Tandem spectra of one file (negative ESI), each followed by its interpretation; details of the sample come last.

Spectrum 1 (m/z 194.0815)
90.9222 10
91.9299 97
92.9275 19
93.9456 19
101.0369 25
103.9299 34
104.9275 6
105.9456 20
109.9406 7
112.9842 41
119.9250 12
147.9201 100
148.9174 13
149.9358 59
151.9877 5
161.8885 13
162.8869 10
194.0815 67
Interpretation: Likely inorganic or metal-containing ion. (p = 0.80) The spectrum may be mixed. RT = 1590 s CE 21.5.

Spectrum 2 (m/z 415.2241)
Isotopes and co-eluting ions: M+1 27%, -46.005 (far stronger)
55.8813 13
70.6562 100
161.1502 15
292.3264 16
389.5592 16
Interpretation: Tentative composition C23H31N2O5-. Another ion of the same compound would help confirm this. Much of the strong signal is not assigned to this ion. RT = 1590 s CE 21.5.

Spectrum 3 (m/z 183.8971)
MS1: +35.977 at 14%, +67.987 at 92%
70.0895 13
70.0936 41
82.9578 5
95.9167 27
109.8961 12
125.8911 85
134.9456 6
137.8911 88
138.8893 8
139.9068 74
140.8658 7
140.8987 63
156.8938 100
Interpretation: Likely inorganic or metal-containing ion. (p = 0.80). RT = 1590 s CE 21.5.

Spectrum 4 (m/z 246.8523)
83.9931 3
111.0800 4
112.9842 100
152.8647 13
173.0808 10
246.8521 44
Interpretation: Likely inorganic or metal-containing ion. (p = 0.80). RT = 1590 s CE 21.5.

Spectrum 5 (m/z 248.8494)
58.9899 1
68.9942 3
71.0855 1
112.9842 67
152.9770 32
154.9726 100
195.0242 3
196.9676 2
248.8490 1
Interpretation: Likely inorganic or metal-containing ion. (p = 0.80) The spectrum may be mixed. RT = 1591 s CE 21.5.

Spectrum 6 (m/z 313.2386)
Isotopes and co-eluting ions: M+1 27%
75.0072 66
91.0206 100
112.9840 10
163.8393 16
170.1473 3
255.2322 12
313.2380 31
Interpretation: Likely formula C18H34O4 ([M-H]-, ion C18H33O4-). Much of the strong signal is not assigned to this ion. RT = 1591 s CE 21.5.

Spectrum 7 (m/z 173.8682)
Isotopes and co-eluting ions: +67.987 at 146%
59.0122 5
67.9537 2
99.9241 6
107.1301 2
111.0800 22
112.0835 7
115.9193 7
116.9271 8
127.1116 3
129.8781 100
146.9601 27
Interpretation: Likely inorganic or metal-containing ion. (p = 0.80). RT = 1591 s CE 21.5.

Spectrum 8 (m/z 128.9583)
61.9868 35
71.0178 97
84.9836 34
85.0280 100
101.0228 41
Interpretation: Likely inorganic or metal-containing ion. A better scan would help confirm this. (p = 0.78) The spectrum may be mixed. RT = 1590 s CE 21.5.

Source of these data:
Source: Solanum lycopersicum
Mass spectrometer: Thermo Q Exactive Plus Orbitrap
Preparation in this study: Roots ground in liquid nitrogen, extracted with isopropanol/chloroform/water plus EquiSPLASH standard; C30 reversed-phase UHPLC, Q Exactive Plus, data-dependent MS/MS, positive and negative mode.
Sample metadata: method: C30 reversed phase, negative mode; treatment: hypoxia (48 h waterlogging); material: roots; strain: Moneymaker; extract: isopropanol/chloroform/methanol lipid extraction
Title: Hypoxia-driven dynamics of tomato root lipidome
